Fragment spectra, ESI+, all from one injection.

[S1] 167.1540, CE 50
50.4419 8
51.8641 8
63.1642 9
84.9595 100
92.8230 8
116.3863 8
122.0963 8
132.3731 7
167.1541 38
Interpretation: Likely inorganic or metal-containing ion. This scan alone may not settle the call. The spectrum may be mixed. Retention 12.7 min.

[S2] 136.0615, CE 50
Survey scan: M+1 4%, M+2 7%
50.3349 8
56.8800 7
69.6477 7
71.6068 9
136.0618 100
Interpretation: Ion formula C5H6N5+; adduct and structure open. This scan alone may not settle the call. Retention 12.7 min.

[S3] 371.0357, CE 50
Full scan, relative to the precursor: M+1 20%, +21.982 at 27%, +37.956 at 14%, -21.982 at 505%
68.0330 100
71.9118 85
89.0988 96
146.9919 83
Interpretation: Ion formula C10H13N4NaO8P+; adduct and structure open. Another ion of the same compound would help confirm this. Retention 12.7 min.

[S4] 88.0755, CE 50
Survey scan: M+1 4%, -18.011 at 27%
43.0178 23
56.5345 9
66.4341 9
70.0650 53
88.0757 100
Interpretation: Ion C4H10NO+, likely [M+H]+ of C4H9NO; structure open. Retention 12.7 min.
Structure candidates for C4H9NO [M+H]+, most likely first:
  12% Dimethylacetamide, CC(=O)N(C)C
  7% 3-aminobutan-2-one, CC(=O)C(C)N
  4% pyrrolidin-3-ol, OC1CCNC1
  3% 2-(1-Aziridinyl)ethanol, OCCN1CC1
  74% other
Peak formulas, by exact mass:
  43.0178: C2H3O+ (loss of C2H7N)
  70.0650: C4H8N+ (loss of H2O)
  88.0757: C4H10NO+ precursor

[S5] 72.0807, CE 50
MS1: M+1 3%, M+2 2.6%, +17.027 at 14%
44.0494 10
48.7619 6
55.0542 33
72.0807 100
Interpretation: Ion C4H10N+, likely [M+H]+ of C4H9N; structure open. Retention 12.7 min.
Structure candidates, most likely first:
  22% Pyrrolidine, C1CCNC1 as [M+H]+
  3% 1-aminobutan-2-ol, CCC(O)CN as [M+H-H2O]+
  75% other
Peak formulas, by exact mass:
  44.0494: C2H6N+ (loss of C2H4)
  55.0542: C4H7+ (loss of NH3)
  72.0807: C4H10N+ precursor

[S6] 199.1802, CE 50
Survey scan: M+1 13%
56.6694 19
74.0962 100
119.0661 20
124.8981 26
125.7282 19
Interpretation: Ion C11H23N2O+, likely [M+H]+ of C11H22N2O; structure open. Retention 12.7 min.
Structure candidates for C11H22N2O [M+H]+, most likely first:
  10% 1-butyl-3-cyclohexylurea, CCCCNC(=O)NC1CCCCC1
  90% other
Peak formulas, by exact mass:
  74.0962: C4H12N+ (loss of C7H11NO)

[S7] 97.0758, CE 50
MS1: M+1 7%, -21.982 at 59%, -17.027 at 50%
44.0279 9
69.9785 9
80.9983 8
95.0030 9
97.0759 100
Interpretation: Ion formula probably C5H9N2+. Retention 12.7 min.

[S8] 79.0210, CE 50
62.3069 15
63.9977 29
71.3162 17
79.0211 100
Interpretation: Ion formula C2H7OS+; adduct and structure open. This scan alone may not settle the call. Retention 12.7 min.

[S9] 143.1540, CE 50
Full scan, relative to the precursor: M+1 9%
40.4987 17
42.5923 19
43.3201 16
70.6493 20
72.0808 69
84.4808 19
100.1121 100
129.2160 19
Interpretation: Ion formula C8H19N2+; adduct and structure open. Retention 12.7 min.
Peak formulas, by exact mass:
  72.0808: C4H10N+ (loss of C4H9N)
  100.1121: C6H14N+ (loss of C2H5N)

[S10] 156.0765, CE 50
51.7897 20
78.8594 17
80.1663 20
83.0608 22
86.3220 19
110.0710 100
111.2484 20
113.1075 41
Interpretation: Likely histidine, NC(Cc1c[nH]cn1)C(=O)O (C6H9N3O2, [M+H]+). Some main peaks are unassigned, so the spectrum may be mixed. The spectrum may be mixed. Retention 12.7 min.

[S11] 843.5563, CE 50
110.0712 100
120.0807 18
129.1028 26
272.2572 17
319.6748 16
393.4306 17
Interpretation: By mass alone: 120.0807 C8H10N+, 110.0712 C5H8N3+. Commonly read as 120.0807 (phenylalanine immonium), 110.0712 (histidine immonium), though other structures fit. The spectrum may be mixed. Retention 12.7 min.

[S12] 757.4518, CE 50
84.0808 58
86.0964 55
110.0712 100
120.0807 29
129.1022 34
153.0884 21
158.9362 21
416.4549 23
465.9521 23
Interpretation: By mass alone: 129.1022 C6H13N2O+, 120.0807 C8H10N+, 110.0712 C5H8N3+, 86.0964 C5H12N+, 84.0808 C5H10N+. Commonly read as 120.0807 (phenylalanine immonium), 110.0712 (histidine immonium), 86.0964 (leucine or isoleucine immonium), though other structures fit. Retention 12.7 min.

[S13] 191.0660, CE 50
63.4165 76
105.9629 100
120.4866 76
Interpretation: Ion formula C6H11N2O5+; adduct and structure open. This scan alone may not settle the call. Some main peaks are unassigned, so the spectrum may be mixed. The spectrum may be mixed. Retention 12.7 min.

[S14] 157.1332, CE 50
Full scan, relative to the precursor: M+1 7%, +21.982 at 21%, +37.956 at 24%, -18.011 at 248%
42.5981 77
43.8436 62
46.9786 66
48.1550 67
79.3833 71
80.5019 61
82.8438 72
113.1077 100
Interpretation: Ion formula C8H17N2O+; adduct and structure open. This scan alone may not settle the call. Some main peaks are unassigned, so the spectrum may be mixed. Retention 12.7 min.

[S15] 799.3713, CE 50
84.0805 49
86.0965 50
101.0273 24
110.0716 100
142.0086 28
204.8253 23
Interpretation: By mass alone: 110.0716 C5H8N3+, 86.0965 C5H12N+, 84.0805 C5H10N+. Commonly read as 110.0716 (histidine immonium), 86.0965 (leucine or isoleucine immonium), 84.0805 (lysine or pipecolate immonium), though other structures fit. The spectrum may be mixed. Retention 12.7 min.

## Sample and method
Acquired on: Thermo Orbitrap Exploris 240
This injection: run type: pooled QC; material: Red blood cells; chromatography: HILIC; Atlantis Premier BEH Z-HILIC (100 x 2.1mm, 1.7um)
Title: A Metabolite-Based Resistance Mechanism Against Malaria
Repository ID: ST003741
